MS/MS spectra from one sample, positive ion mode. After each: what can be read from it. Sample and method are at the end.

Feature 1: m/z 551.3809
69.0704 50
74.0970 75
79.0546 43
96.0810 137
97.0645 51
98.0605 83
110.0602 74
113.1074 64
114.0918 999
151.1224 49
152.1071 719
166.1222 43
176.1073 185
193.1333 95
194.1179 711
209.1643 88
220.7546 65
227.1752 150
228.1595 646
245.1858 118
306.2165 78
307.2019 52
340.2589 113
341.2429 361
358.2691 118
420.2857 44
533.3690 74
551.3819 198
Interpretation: Low-mass fragments fit 152.1071 C9H14NO+, 114.0918 C6H12NO+, 113.1074 C6H13N2+, 110.0602 C6H8NO+, 98.0605 C5H8NO+, 96.0810 C6H10N+, 74.0970 C4H12N+, 69.0704 C5H9+. No confident formula. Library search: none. tR 269 s.

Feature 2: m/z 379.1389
74.0971 210
83.0498 144 C5H7O+
114.0917 250
119.0860 149 C9H11+
145.1013 162 C11H13+
171.1171 170 C13H15+
173.0965 200 C12H13O+
185.0961 198 C13H13O+
189.0913 147 C12H13O2+
199.1118 187 C14H15O+
201.0918 153 C13H13O2+
213.1277 157 C15H17O+
215.1070 152 C14H15O2+
217.9904 204
227.1069 215 C15H15O2+
229.1227 152 C15H17O2+
241.1230 211 C16H17O2+
243.1384 200 C16H19O2+
255.1023 166 C16H15O3+
255.1386 156 C17H19O2+
269.1181 223 C17H17O3+
287.1293 221 C17H19O4+ (C2H4O4 lost)
315.1230 192 C18H19O5+ (CH2O2 + H2O lost)
315.1595 171
333.1317 186
361.1283 146 C19H21O7+ (H2O lost)
361.2100 999
379.1344 290
Interpretation: Ion formula probably C19H23O8+. tR 272 s.

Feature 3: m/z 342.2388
74.0971 17
82.0657 11
96.0813 87 C6H10N+
100.0761 110 C5H10NO+
110.0604 30
113.1078 11
114.0916 999 C6H12NO+
131.1181 61 C6H15N2O+
154.0863 56 C8H12NO2+
184.1331 11
194.1181 21
195.1493 54 C11H19N2O+
206.1175 22
212.1285 29
223.1442 32
240.1707 117 C12H22N3O2+
307.2013 16
342.2411 25 C17H32N3O4+ precursor
Interpretation: Ion C17H32N3O4+, likely [M+H]+ of C17H31N3O4; structure open. tR 274 s.

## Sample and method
Source given for the study: environmental samples
Acquired on: Q Exactive HF
Preparation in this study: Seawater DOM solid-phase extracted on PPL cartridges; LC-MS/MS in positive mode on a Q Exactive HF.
Extract: PPL solid-phase extraction
Material: seawater dissolved organic matter
Setting: ocean cast 12
Method: LC-MS/MS positive mode, Q Exactive HF
Project: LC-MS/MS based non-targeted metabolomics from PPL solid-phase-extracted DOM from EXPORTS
